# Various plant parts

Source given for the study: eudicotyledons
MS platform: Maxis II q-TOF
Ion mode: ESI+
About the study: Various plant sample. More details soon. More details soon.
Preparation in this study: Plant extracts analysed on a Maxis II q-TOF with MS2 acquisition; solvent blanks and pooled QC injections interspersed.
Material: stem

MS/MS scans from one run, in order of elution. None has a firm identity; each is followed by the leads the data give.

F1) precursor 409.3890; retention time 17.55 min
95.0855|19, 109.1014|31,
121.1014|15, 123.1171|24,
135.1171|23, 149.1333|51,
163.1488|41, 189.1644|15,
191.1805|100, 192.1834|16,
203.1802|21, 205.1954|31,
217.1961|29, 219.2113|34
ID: Small ions: 163.1488 C12H19+, 149.1333 C11H17+, 135.1171 C10H15+, 123.1171 C9H15+. Formula: undetermined. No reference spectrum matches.

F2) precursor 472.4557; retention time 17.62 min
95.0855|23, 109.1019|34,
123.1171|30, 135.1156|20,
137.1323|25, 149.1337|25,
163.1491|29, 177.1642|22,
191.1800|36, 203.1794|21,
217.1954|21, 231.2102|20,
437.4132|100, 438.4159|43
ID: Small ions: 163.1491 C12H19+, 149.1337 C11H17+, 123.1171 C9H15+, 109.1019 C8H13+. Candidate ion formulas, none certain: C32H58NO+ (score 0.45, explains 96%). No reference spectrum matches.

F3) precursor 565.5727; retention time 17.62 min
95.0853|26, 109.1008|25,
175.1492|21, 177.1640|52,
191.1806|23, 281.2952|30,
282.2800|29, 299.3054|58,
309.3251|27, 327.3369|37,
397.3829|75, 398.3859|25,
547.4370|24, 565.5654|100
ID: Tentative composition C36H73N2O2+. A better scan would help confirm this. Estimated probability 0.89.
Peaks: 565.5654: precursor | 327.3369: C20H43N2O+ | 309.3251: C20H41N2+ | 299.3054: C18H39N2O+ | 282.2800: C18H36NO+ | 281.2952: C18H37N2+ | 191.1806: C14H23+ | 177.1640: C13H21+ | 175.1492: C13H19+ | 109.1008: C8H13+ | 95.0853: C7H11+
